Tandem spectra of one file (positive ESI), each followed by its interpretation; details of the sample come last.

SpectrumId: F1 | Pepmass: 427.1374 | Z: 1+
(69.0697,16)
(81.0698,21)
(85.0647,17)
(95.0853,22)
(109.0646,17)
(109.1009,18)
(137.0594,1000) C8H9O2+
(138.0629,53)
(196.0941,20)
(213.0907,15)
(214.1070,34)
(229.0855,49) C14H13O3+ (C9H10O5 lost)
(257.0800,62) C15H13O4+ (C8H10O4 lost)
(259.0954,38)
(267.1732,21)
(273.0751,684) C15H13O5+ (C8H10O3 lost)
(274.0782,73)
(285.0747,72) C16H13O5+ (C7H10O3 lost)
(303.0854,285) C16H15O6+ (C7H8O2 lost)
(304.0891,25)
(408.1123,17)
(409.2714,25)
Best ion formula, uncertain: C23H23O8+. Confidence 0.84. tR 5.3 min.

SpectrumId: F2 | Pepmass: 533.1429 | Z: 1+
(81.0697,12)
(85.0645,14)
(113.0593,13)
(121.1010,11)
(217.0488,13)
(233.0798,11)
(257.0801,46) C15H13O4+
(261.2205,25)
(271.0594,12)
(281.2251,16)
(283.0591,247) C16H11O5+
(284.0623,20)
(299.0906,36)
(301.0696,1000) C16H13O6+
(302.0730,82)
(303.0853,22)
(325.0692,23)
(411.2884,11)
(473.1220,14)
(515.1322,318) C29H23O9+ (H2O lost)
(516.1354,57)
(533.1454,17) precursor
Best ion formula, uncertain: C29H25O10+. Confidence 0.51. tR 5.3 min.

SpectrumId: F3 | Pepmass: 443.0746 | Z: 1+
(71.0500,19)
(81.0707,29)
(93.0707,17)
(95.0854,22)
(107.0853,19)
(109.1010,17)
(149.0230,273) C8H5O3+
(173.0960,18)
(267.0647,113)
(359.0899,64) C22H15O5+ (C3O3 lost)
(369.0745,32) C23H13O5+ (C2H2O3 lost)
(384.0629,18)
(387.0849,94) C23H15O6+ (C2O2 lost)
(400.0562,115) C23H12O7+•
(401.0606,18)
(401.1198,19)
(407.2531,44)
(415.0799,457) C24H15O7+ (CO lost)
(416.0843,71)
(425.2627,35)
(433.0907,78)
(443.0745,1000) precursor
Best ion formula, uncertain: C25H15O8+. Confidence 0.78. tR 5.3 min.

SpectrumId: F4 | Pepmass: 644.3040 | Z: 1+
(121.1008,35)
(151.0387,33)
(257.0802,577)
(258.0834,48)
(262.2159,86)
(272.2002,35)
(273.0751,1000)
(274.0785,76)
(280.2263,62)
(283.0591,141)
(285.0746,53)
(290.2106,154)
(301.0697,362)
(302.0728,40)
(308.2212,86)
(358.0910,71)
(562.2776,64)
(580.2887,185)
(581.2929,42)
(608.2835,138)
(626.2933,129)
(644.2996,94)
Losses from the precursor: H2O to 626.2933, 2 H2O to 608.2835, CH2O2 + H2O to 580.2887. Formula candidates: C34H46NO11+ 0.82. Assuming C34H46NO11+: main product ions: 626.2933 C34H44NO10+, 608.2835 C34H42NO9+, 580.2887 C33H42NO8+, 562.2776 C33H40NO7+, 358.0910 C18H16NO7+, 308.2212 C18H30NO3+, 301.0697 C16H13O6+, 290.2106 C18H28NO2+, 285.0746 C16H13O5+, 283.0591 C16H11O5+, 280.2263 C17H30NO2+, 273.0751 C15H13O5+, 262.2159 C17H28NO+, 257.0802 C15H13O4+. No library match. tR 5.5 min.

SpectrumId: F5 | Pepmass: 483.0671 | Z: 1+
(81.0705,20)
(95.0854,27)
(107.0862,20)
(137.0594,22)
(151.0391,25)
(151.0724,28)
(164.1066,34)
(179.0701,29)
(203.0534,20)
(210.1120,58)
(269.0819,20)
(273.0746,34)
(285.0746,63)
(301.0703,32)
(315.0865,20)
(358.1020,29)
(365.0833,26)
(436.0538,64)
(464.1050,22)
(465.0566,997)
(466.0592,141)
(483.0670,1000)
Losses from the precursor: H2O to 465.0566. Formula candidates: C20H15ClF3N4O5+ 0.17. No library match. tR 5.5 min.

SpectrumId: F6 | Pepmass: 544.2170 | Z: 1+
(121.1008,32)
(149.0957,144) C10H13O+
(151.0389,53) C8H7O3+
(166.1226,48) C10H16NO+
(184.1328,47) C10H18NO2+
(194.1171,141) C11H16NO2+
(198.1483,37)
(212.1272,48) C11H18NO3+
(257.0803,533) C15H13O4+
(258.0837,40)
(271.0960,85) C16H15O4+
(272.0982,40)
(272.1471,31)
(273.0752,1000) C15H13O5+
(274.0783,69)
(283.0592,129) C16H11O5+
(285.0752,79) C16H13O5+
(301.0697,110) C16H13O6+
(358.0915,57) C18H16NO7+ (C10H18O3 lost)
(484.1946,29)
(498.2119,39)
(544.2111,167) precursor
Best ion formula, uncertain: C28H34NO10+. Confidence 0.76. tR 5.5 min.

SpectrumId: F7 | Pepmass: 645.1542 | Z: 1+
(190.0233,18)
(257.0802,63) C15H13O4+
(258.0836,11)
(273.0751,102) C15H13O5+
(274.0783,17)
(283.0582,16)
(285.0745,19)
(290.2107,14)
(295.0568,31)
(301.0697,48) C16H13O6+
(303.0856,32)
(307.0577,12)
(325.0673,187) C16H14NaO6+
(326.0707,15)
(343.0777,1000) C16H16NaO7+
(344.0811,83)
(392.0651,26)
(448.1285,21)
(580.2895,14)
(608.2832,12)
(627.1455,60) C32H28NaO12+ (H2O lost)
(645.1555,318) precursor
Likely formula C32H30O13 ([M+Na]+, ion C32H30NaO13+). This ion alone may not settle the call. Confidence 0.82. tR 5.5 min.

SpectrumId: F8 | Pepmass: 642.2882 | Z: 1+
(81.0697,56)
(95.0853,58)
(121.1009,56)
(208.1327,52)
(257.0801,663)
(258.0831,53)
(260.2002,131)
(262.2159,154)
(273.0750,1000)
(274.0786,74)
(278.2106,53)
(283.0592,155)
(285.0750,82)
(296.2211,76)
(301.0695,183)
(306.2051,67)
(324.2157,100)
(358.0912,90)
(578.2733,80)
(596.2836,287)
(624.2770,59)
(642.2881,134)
Losses from the precursor: CH2O2 to 596.2836. Formula candidates: C34H44NO11+ 0.79. Assuming C34H44NO11+: peaks explained: 624.2770 C34H42NO10+, 596.2836 C33H42NO9+, 578.2733 C33H40NO8+, 358.0912 C18H16NO7+, 324.2157 C18H30NO4+, 306.2051 C18H28NO3+, 301.0695 C16H13O6+, 296.2211 C17H30NO3+, 285.0750 C16H13O5+, 283.0592 C16H11O5+, 278.2106 C17H28NO2+, 273.0750 C15H13O5+, 262.2159 C17H28NO+, 260.2002 C17H26NO+, 257.0801 C15H13O4+, 208.1327 C12H18NO2+, 121.1009 C9H13+, 95.0853 C7H11+, 81.0697 C6H9+. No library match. tR 5.6 min.

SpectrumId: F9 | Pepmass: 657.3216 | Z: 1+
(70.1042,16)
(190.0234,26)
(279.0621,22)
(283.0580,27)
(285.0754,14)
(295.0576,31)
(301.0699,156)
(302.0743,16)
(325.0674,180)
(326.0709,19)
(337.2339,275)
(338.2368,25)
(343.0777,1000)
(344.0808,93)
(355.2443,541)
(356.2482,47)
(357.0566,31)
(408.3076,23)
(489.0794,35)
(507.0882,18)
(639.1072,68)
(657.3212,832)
Formula candidates: C34H50NaO11+ 0.10. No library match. tR 5.6 min.

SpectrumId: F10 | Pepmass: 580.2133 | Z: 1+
(200.0316,7)
(223.1303,15)
(236.1615,122) C12H23NNaO2+
(237.1648,7)
(252.1560,11)
(263.1252,11)
(279.0620,117) C15H12NaO4+
(280.0660,7)
(280.1501,9)
(285.0751,6)
(294.0491,40) C15H11NaO5+•
(295.0565,37) C15H12NaO5+
(307.0569,8)
(323.0515,71) C16H12NaO6+
(324.1408,24) C14H23NNaO6+
(380.0723,6)
(476.2046,7)
(521.0848,22)
(535.0988,9)
(536.2241,386) C28H35NNaO8+ (CO2 lost)
(537.2277,54)
(580.2131,1000) precursor
Likely formula C29H35NO10 ([M+Na]+, ion C29H35NNaO10+). This ion alone may not settle the call. Confidence 0.77. tR 5.7 min.

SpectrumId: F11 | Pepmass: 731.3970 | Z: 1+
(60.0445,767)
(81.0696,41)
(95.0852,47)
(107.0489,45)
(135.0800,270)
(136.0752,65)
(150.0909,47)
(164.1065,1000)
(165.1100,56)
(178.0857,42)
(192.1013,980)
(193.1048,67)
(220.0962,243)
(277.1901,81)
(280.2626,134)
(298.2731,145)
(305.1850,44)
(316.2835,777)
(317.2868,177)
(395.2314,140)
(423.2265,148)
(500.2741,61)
Fragments with one fitting formula: 164.1065 C10H14NO+, 136.0752 C8H10NO+, 135.0800 C9H11O+, 60.0445 C2H6NO+. No formula scored well. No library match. tR 5.7 min.

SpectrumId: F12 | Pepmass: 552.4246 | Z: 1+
(60.0445,893) C2H6NO+
(81.0697,35)
(83.0490,36)
(83.0853,31)
(95.0853,38)
(139.0385,110) C7H7O3+
(153.0544,32)
(207.1005,57) C12H15O3+
(221.1168,28)
(235.1322,31)
(264.2674,32)
(270.2775,29)
(271.0955,42)
(282.2783,251) C18H36NO+
(285.0749,65)
(297.0748,116)
(299.0908,48)
(300.2887,256) C18H38NO2+
(315.0855,205)
(318.2993,1000) C18H40NO3+
(319.3021,100)
(511.2626,42)
Likely formula C32H57NO6 ([M+H]+, ion C32H58NO6+). Confidence 0.84. tR 5.9 min.

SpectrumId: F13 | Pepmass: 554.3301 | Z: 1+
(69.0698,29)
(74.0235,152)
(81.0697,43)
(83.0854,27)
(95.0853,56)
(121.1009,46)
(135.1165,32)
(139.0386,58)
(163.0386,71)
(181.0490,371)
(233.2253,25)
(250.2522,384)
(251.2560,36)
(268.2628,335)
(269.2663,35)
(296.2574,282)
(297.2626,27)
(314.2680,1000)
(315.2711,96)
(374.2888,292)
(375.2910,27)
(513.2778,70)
Formula candidates: C29H48NO9+ 0.61. Assuming C29H48NO9+: fragment formulas: 374.2888 C20H40NO5+, 314.2680 C18H36NO3+, 296.2574 C18H34NO2+, 268.2628 C17H34NO+, 250.2522 C17H32N+, 181.0490 C9H9O4+, 163.0386 C9H7O3+, 139.0386 C7H7O3+, 121.1009 C9H13+, 95.0853 C7H11+, 81.0697 C6H9+. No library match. tR 6.1 min.

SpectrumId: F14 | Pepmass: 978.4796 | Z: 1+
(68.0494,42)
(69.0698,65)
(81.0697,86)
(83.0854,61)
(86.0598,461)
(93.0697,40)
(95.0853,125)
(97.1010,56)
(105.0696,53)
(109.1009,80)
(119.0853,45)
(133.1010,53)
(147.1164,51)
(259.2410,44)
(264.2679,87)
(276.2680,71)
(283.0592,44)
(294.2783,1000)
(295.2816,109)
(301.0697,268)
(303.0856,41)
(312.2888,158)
Fragments with one fitting formula: 147.1164 C11H15+, 133.1010 C10H13+, 109.1009 C8H13+, 105.0696 C8H9+, 97.1010 C7H13+, 95.0853 C7H11+, 86.0598 C4H8NO+, 83.0854 C6H11+, 81.0697 C6H9+, 69.0698 C5H9+. No formula scored well. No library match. tR 6.1 min.

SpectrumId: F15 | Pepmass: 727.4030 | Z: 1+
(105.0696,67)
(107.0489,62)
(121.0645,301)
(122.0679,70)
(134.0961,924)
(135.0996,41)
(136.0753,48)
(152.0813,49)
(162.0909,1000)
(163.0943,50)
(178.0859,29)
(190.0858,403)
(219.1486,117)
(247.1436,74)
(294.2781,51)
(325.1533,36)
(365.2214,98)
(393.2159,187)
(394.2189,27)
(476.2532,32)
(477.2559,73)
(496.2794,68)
Fragments with one fitting formula: 134.0961 C9H12N+, 121.0645 C8H9O+, 107.0489 C7H7O+, 105.0696 C8H9+. No formula scored well. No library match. tR 6.2 min.

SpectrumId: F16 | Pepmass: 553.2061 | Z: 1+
(83.0489,231) C5H7O+
(95.0855,12)
(139.0387,1000) C7H7O3+
(140.0419,37)
(145.1008,60) C11H13+
(173.0957,31)
(181.0495,25)
(191.1056,17)
(198.9735,16)
(205.1218,52) C13H17O2+
(233.1166,125) C14H17O3+
(250.2521,31)
(268.2626,24)
(296.2578,18)
(314.2684,62)
(374.2885,17)
Likely formula C30H32O10 ([M+H]+, ion C30H33O10+). This scan alone may not settle the call. Confidence 0.74. tR 6.2 min.

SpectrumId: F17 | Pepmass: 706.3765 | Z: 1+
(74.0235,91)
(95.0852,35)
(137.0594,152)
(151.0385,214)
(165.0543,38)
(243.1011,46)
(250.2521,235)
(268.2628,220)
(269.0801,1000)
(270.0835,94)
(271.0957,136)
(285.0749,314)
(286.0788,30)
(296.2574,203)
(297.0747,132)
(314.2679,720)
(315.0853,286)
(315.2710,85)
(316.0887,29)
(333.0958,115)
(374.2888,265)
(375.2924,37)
Fragments with one fitting formula: 137.0594 C8H9O2+, 74.0235 C2H4NO2+. Formula candidates: C37H56NO12+ 0.22. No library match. tR 6.2 min.

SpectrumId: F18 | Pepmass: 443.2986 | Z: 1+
(67.0542,226) C5H7+
(69.0334,941) C4H5O+
(81.0696,450) C6H9+
(83.0489,286) C5H7O+
(95.0852,487) C7H11+
(99.0438,306) C5H7O2+
(107.0852,262) C8H11+
(109.1008,321) C8H13+
(111.0437,323) C6H7O2+
(119.0852,240) C9H11+
(121.1007,231) C9H13+
(123.1164,234) C9H15+
(129.0542,757) C6H9O3+
(135.1164,256) C10H15+
(147.0648,323) C6H11O4+
(165.0753,243) C6H13O5+
(261.2206,696) C18H29O+ (C6H14O6 lost)
(279.2311,274) C18H31O2+ (C6H12O5 lost)
(336.3248,1000)
(337.3282,392)
(382.3301,454)
(407.2802,224)
The ion is C24H43O7+. Class: Fatty Acyls. Confidence 0.99. tR 6.4 min.

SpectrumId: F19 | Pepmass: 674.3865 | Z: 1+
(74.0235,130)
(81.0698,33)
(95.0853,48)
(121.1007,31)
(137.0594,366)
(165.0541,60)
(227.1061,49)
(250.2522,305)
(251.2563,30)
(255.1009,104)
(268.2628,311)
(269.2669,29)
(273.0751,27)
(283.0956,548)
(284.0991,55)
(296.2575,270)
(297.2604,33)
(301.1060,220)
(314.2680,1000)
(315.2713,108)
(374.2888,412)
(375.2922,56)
Fragments with one fitting formula: 137.0594 C8H9O2+, 74.0235 C2H4NO2+. Formula candidates: C37H56NO10+ 0.13. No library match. tR 6.5 min.

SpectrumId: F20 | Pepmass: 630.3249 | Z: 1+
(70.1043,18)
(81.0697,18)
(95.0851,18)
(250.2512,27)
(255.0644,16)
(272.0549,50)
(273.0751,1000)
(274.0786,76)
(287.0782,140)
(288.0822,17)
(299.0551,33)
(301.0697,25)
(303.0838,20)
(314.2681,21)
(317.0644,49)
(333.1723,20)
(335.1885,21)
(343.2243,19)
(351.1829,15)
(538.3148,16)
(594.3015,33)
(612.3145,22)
No formula scored well. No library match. tR 6.6 min.

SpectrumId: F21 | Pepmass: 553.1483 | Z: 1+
(57.0702,13)
(69.0700,11)
(81.0698,11)
(95.0854,13)
(109.1012,11)
(151.0386,284) C8H7O3+
(152.0426,15)
(301.0695,17)
(373.0682,49)
(378.3216,21)
(399.0477,28)
(403.1162,915) C24H19O6+ (C8H6O3 lost)
(404.1194,133)
(414.0727,13)
(429.0953,1000) C25H17O7+ (C7H8O2 lost)
(430.0989,136)
(447.1060,22)
(553.1472,198) precursor
Best ion formula, uncertain: C32H25O9+. Confidence 0.83. tR 6.8 min.

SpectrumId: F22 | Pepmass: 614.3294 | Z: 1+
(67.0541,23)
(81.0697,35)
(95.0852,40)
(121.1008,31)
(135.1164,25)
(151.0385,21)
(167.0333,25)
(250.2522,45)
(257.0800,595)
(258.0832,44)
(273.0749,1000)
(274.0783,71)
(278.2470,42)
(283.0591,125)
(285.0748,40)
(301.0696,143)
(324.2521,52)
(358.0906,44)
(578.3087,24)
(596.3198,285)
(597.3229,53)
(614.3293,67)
Losses from the precursor: H2O to 596.3198. No formula scored well. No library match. tR 6.9 min.

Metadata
Source: Alternaria
Mass spectrometer: Q Exactive
Material: fungal culture extract
Method: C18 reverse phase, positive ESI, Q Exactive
Time: 3 weeks
Extract: ethyl acetate
Data set: Chemical and Genetic Fungal Diversity
MassIVE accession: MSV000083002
